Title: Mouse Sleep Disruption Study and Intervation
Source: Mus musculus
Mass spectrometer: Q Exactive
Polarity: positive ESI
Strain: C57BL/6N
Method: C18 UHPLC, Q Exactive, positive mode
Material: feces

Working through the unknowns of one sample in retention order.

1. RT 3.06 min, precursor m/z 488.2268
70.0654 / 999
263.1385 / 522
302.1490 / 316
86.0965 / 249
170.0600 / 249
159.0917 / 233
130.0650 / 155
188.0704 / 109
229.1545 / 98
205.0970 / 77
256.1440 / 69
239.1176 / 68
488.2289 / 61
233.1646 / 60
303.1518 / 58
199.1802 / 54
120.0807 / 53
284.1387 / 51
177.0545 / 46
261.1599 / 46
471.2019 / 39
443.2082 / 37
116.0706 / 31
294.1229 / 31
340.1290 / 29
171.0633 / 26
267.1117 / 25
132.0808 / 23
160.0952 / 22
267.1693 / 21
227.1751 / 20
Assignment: Likely NC(Cc1c[nH]c2ccccc12)C(=O)N1CCCC1C(=O)NC(Cc1c[nH]c2ccccc12)C(=O)O or a close isomer (C27H29N5O4, [M+H]+). (p = 0.73).
Structure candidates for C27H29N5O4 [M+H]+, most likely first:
  NC(Cc1c[nH]c2ccccc12)C(=O)N1CCCC1C(=O)NC(Cc1c[nH]c2ccccc12)C(=O)O: 0.73
  not listed: 0.27
Peak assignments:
  70.0654 = C4H8N+
  86.0965 = C5H12N+
  130.0650 = C9H8N+
  159.0917 = C10H11N2+
  170.0600 = C11H8NO+
  177.0545 = C10H9O3+
  188.0704 = C11H10NO2+
  205.0970 = C11H13N2O2+
  229.1545 = C11H21N2O3+
  233.1646 = C14H21N2O+
  239.1176 = C15H15N2O+
  256.1440 = C15H18N3O+
  261.1599 = C15H21N2O2+
  263.1385 = C14H19N2O3+
  284.1387 = C16H18N3O2+
  302.1490 = C16H20N3O3+
  488.2289 = precursor

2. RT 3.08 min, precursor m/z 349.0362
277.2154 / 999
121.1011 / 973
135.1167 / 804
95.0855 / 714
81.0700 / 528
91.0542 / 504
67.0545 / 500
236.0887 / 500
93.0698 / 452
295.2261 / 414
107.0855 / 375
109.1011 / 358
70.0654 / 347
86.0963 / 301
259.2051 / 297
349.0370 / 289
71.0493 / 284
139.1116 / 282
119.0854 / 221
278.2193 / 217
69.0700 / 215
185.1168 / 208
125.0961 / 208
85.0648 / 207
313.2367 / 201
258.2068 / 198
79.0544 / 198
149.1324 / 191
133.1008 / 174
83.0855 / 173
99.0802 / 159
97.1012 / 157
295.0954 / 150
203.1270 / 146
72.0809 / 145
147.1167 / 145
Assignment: Tentative composition C12H14KN4O4S+. Another ion of the same compound would help confirm this. (p = 0.58).
Peak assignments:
  67.0545 = C5H7+
  69.0700 = C5H9+
  70.0654 = C4H8N+
  71.0493 = C4H7O+
  72.0809 = C4H10N+
  79.0544 = C6H7+
  81.0700 = C6H9+
  83.0855 = C6H11+
  85.0648 = C5H9O+
  91.0542 = C7H7+
  93.0698 = C7H9+
  95.0855 = C7H11+
  99.0802 = C6H11O+
  107.0855 = C8H11+
  109.1011 = C8H13+
  119.0854 = C9H11+
  121.1011 = C9H13+
  125.0961 = C8H13O+
  133.1008 = C10H13+
  349.0370 = precursor

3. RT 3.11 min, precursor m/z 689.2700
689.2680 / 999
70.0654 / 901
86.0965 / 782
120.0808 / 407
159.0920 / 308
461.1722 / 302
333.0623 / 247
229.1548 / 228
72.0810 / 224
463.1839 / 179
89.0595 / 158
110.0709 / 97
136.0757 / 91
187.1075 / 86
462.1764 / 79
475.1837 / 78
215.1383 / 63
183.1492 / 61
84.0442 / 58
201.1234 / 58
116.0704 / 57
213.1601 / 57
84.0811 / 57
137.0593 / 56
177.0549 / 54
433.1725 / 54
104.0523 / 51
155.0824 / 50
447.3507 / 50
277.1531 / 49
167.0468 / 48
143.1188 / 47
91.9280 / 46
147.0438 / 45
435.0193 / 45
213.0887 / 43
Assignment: Tentative composition C35H42N2NaO11+. Another ion of the same compound would help confirm this. (p = 0.57).
Peak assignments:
  70.0654 = C4H8N+
  72.0810 = C4H10N+
  84.0442 = C4H6NO+
  84.0811 = C5H10N+
  86.0965 = C5H12N+
  89.0595 = C4H9O2+
  116.0704 = C5H10NO2+
  136.0757 = C8H10NO+
  137.0593 = C8H9O2+
  147.0438 = C9H7O2+
  159.0920 = C10H11N2+
  167.0468 = C10H8NaO+
  177.0549 = C10H9O3+
  183.1492 = C10H19N2O+
  187.1075 = C8H15N2O3+
  201.1234 = C9H17N2O3+
  213.0887 = C12H14NaO2+
  215.1383 = C10H19N2O3+
  229.1548 = C11H21N2O3+
  689.2680 = precursor

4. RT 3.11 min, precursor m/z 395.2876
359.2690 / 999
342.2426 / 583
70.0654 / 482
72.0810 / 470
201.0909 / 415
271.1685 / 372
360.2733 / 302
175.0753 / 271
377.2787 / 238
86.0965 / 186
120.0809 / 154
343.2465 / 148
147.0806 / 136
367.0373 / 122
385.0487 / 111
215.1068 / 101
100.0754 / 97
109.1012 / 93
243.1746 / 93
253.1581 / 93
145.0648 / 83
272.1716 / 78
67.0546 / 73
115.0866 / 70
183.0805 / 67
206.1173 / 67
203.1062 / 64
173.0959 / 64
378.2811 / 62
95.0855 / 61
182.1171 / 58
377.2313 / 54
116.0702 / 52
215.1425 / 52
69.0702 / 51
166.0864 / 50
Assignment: Tentative composition C22H39N2O4+. A better scan would help confirm this. (p = 0.67).
Peak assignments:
  67.0546 = C5H7+
  69.0702 = C5H9+
  70.0654 = C4H8N+
  72.0810 = C4H10N+
  86.0965 = C5H12N+
  95.0855 = C7H11+
  100.0754 = C5H10NO+
  109.1012 = C8H13+
  115.0866 = C5H11N2O+
  116.0702 = C5H10NO2+
  145.0648 = C10H9O+
  147.0806 = C10H11O+
  166.0864 = C9H12NO2+
  173.0959 = C12H13O+
  175.0753 = C11H11O2+
  182.1171 = C10H16NO2+
  183.0805 = C13H11O+
  201.0909 = C13H13O2+
  203.1062 = C13H15O2+
  206.1173 = C12H16NO2+
  215.1068 = C14H15O2+
  215.1425 = C15H19O+
  342.2426 = C22H32NO2+ (loss of 2 H2O + NH3)
  359.2690 = C22H35N2O2+ (loss of 2 H2O)
  377.2787 = C22H37N2O3+ (loss of H2O)

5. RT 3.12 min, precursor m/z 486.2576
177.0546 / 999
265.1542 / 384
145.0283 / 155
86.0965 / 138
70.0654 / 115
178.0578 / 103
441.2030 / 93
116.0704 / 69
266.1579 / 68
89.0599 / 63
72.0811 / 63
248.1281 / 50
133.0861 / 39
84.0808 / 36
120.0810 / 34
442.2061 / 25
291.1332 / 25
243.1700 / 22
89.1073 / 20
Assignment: Fragments with one fitting formula: 116.0704 C5H10NO2+, 89.0599 C4H9O2+, 86.0965 C5H12N+, 72.0811 C4H10N+, 70.0654 C4H8N+.

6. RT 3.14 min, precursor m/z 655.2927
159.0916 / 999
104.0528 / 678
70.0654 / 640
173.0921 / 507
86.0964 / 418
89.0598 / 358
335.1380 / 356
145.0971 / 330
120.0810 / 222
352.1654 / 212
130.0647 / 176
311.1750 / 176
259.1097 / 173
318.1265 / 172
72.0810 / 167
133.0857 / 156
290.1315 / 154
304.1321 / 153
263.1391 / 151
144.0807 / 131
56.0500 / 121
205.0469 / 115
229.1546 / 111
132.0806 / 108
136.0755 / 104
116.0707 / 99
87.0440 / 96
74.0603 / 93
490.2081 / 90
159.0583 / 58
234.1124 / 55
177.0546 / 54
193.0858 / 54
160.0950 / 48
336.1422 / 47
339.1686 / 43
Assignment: Fragments with one fitting formula: 159.0916 C10H11N2+, 145.0971 C6H13N2O2+, 144.0807 C10H10N+, 132.0806 C9H10N+, 130.0647 C9H8N+, 116.0707 C5H10NO2+, 89.0598 C4H9O2+, 87.0440 C4H7O2+, 86.0964 C5H12N+, 74.0603 C3H8NO+, 72.0810 C4H10N+, 70.0654 C4H8N+, 56.0500 C3H6N+.

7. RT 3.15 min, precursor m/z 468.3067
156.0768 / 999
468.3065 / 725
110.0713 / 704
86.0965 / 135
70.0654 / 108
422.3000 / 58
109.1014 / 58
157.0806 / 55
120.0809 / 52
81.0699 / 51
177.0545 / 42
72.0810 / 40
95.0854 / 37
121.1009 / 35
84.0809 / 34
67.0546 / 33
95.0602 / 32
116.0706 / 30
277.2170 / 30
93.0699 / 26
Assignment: Tentative composition C24H42N3O6+. A better scan would help confirm this. (p = 0.60).
Peak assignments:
  70.0654 = C4H8N+
  81.0699 = C6H9+
  86.0965 = C5H12N+
  109.1014 = C8H13+
  110.0713 = C5H8N3+
  156.0768 = C6H10N3O2+
  177.0545 = C10H9O3+
  422.3000 = C23H40N3O4+ (loss of CH2O2)
  468.3065 = precursor

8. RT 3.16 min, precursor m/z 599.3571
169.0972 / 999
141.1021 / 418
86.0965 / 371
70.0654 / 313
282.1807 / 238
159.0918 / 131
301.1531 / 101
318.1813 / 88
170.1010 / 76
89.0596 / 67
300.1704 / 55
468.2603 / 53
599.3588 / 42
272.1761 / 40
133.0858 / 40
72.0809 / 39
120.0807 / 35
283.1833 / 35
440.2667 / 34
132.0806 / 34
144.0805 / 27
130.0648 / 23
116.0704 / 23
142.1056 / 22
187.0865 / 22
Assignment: [M+H]+ of C31H46N6O6; a weak lead is CCC(C)C(NC(=O)C(C)NC(=O)C1CCCN1C(=O)C(N)Cc1c[nH]c2ccccc12)C(=O)NC(CC(C)C)C(=O)O or something close to it. (p = 0.51).
Peak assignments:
  70.0654 = C4H8N+
  86.0965 = C5H12N+
  141.1021 = C7H13N2O+
  159.0918 = C10H11N2+
  169.0972 = C8H13N2O2+
  282.1807 = C14H24N3O3+
  300.1704 = C17H22N3O2+
  318.1813 = C17H24N3O3+
  468.2603 = C25H34N5O4+
  599.3588 = precursor

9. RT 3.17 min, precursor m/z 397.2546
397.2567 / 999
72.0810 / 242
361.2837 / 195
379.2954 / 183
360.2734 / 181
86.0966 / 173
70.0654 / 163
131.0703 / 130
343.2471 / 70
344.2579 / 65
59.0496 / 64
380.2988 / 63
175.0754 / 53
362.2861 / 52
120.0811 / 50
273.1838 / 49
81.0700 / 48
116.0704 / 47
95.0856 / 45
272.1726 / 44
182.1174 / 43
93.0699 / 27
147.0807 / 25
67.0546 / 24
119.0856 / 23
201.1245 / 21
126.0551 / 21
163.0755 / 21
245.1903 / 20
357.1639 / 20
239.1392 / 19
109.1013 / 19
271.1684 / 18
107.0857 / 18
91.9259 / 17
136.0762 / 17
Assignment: Fragments with one fitting formula: 136.0762 C8H10NO+, 126.0551 C6H8NO2+, 119.0856 C9H11+, 116.0704 C5H10NO2+, 109.1013 C8H13+, 107.0857 C8H11+, 95.0856 C7H11+, 93.0699 C7H9+, 86.0966 C5H12N+, 81.0700 C6H9+, 72.0810 C4H10N+, 70.0654 C4H8N+, 67.0546 C5H7+, 59.0496 C3H7O+.

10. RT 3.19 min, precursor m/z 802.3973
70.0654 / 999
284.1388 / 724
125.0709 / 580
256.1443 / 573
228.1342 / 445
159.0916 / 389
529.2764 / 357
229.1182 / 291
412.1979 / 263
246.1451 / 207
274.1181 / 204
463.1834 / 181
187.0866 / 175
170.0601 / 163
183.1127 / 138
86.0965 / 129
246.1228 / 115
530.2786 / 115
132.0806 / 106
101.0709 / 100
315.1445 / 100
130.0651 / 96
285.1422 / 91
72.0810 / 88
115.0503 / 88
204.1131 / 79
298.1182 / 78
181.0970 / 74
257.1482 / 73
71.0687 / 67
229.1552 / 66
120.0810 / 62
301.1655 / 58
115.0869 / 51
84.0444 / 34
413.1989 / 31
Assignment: Fragments with one fitting formula: 159.0916 C10H11N2+, 132.0806 C9H10N+, 130.0651 C9H8N+, 115.0869 C5H11N2O+, 115.0503 C4H7N2O2+, 101.0709 C4H9N2O+, 86.0965 C5H12N+, 72.0810 C4H10N+, 70.0654 C4H8N+.

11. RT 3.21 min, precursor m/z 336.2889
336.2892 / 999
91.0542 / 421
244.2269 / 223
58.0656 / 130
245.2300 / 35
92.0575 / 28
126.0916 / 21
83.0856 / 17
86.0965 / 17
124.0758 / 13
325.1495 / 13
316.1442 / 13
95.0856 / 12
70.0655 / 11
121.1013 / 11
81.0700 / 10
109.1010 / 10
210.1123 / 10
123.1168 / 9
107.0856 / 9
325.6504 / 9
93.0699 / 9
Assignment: Likely formula C21H38NO2 ([M]+, ion C21H38NO2+). (p = 0.89).
Structure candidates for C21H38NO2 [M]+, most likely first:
  C[N+](C)(CCCCCCCCCCC(O)CO)Cc1ccccc1 (in silico): 0.18
  not listed: 0.82
Peak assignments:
  58.0656 = C3H8N+
  91.0542 = C7H7+
  126.0916 = C7H12NO+
  244.2269 = C14H30NO2+ (loss of C7H8)
  336.2892 = precursor

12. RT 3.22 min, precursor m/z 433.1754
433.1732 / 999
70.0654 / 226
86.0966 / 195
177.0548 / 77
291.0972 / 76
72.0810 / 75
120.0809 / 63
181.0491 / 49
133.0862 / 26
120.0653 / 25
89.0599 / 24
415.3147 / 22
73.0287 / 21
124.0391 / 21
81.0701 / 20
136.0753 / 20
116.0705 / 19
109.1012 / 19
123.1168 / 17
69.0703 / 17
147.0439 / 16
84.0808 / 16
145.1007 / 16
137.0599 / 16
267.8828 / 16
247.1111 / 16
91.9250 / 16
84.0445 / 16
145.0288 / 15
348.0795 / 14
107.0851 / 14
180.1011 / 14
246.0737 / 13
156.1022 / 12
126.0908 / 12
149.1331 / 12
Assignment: [M+Na]+ of C23H26N2O5; best candidate, uncertain: COc1cc(C=CC(=O)NCCCCNC(=O)C=Cc2ccc(O)cc2)ccc1O. Another ion of the same compound would help confirm this. (p = 0.60).
Peak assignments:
  69.0703 = C5H9+
  70.0654 = C4H8N+
  72.0810 = C4H10N+
  73.0287 = C3H5O2+
  81.0701 = C6H9+
  84.0445 = C4H6NO+
  84.0808 = C5H10N+
  86.0966 = C5H12N+
  107.0851 = C8H11+
  109.1012 = C8H13+
  116.0705 = C5H10NO2+
  123.1168 = C9H15+
  124.0391 = C6H6NO2+
  126.0908 = C7H12NO+
  136.0753 = C8H10NO+
  137.0599 = C8H9O2+
  145.0288 = C9H5O2+
  145.1007 = C11H13+
  147.0439 = C9H7O2+
  149.1331 = C11H17+
  156.1022 = C8H14NO2+
  177.0548 = C10H9O3+
  180.1011 = C10H14NO2+
  181.0491 = C9H9O4+
  246.0737 = C11H13NNaO4+
  247.1111 = C18H15O+
  291.0972 = C14H15N2O5+
  433.1732 = precursor

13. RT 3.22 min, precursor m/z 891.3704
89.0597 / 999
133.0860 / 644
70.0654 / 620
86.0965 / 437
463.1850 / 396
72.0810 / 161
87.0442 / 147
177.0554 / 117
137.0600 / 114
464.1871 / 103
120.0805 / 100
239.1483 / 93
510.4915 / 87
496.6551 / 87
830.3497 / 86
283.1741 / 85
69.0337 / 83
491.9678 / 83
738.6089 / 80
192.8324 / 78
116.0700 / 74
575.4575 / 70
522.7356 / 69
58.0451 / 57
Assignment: Fragments with one fitting formula: 133.0860 C6H13O3+, 116.0700 C5H10NO2+, 89.0597 C4H9O2+, 87.0442 C4H7O2+, 86.0965 C5H12N+, 72.0810 C4H10N+, 70.0654 C4H8N+, 69.0337 C4H5O+.

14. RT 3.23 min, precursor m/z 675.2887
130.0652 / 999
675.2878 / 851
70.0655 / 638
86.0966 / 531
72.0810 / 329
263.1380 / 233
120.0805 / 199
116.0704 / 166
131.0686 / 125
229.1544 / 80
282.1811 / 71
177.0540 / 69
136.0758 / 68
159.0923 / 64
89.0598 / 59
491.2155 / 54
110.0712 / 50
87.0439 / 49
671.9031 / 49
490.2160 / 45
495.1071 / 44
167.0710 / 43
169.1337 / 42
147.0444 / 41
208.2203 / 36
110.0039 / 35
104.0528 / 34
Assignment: Fragments with one fitting formula: 136.0758 C8H10NO+, 130.0652 C9H8N+, 116.0704 C5H10NO2+, 89.0598 C4H9O2+, 86.0966 C5H12N+, 72.0810 C4H10N+, 70.0655 C4H8N+.

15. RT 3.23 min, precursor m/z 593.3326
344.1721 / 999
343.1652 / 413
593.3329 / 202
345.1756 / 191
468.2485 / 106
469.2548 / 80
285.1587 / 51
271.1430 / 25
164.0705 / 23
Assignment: Likely formula C33H44N4O6 ([M+H]+, ion C33H45N4O6+). Likely class: Tetrapyrroles and derivatives. (p = 0.74).
Structure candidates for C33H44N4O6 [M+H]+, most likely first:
  CCC1=C(C)C(Cc2[nH]c(C=C3N=C(CC4NC(=O)C(C)C4CC)C(C)=C3CCC(=O)O)c(CCC(=O)O)c2C)NC1=O (in silico): 0.16
  not listed: 0.84
Peak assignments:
  285.1587 = C17H21N2O2+
  343.1652 = C19H23N2O4+
  344.1721 = C19H24N2O4+•
  468.2485 = C26H34N3O5+
  593.3329 = precursor

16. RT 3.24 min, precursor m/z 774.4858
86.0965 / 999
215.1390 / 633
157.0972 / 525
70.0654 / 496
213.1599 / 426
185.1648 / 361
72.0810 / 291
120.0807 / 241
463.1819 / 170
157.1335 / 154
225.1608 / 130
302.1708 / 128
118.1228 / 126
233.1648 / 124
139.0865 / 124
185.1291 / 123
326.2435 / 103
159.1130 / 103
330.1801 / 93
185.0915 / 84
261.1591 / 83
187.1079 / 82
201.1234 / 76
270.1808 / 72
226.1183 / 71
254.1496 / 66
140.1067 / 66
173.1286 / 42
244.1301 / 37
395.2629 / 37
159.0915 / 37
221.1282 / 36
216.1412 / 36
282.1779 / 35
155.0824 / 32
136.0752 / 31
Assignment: Tentative composition C38H64N9O8+. (p = 0.56).
Peak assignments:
  70.0654 = C4H8N+
  72.0810 = C4H10N+
  86.0965 = C5H12N+
  118.1228 = C6H16NO+
  139.0865 = C7H11N2O+
  140.1067 = C8H14NO+
  157.0972 = C7H13N2O2+
  157.1335 = C8H17N2O+
  159.1130 = C7H15N2O2+
  173.1286 = C8H17N2O2+
  185.0915 = C8H13N2O3+
  185.1291 = C9H17N2O2+
  185.1648 = C10H21N2O+
  187.1079 = C8H15N2O3+
  201.1234 = C9H17N2O3+
  213.1599 = C11H21N2O2+
  215.1390 = C10H19N2O3+
  225.1608 = C12H21N2O2+
  226.1183 = C10H16N3O3+
  233.1648 = C14H21N2O+
  254.1496 = C12H20N3O3+
  261.1591 = C15H21N2O2+
  270.1808 = C13H24N3O3+
  326.2435 = C17H32N3O3+
  463.1819 = C21H27N4O8+
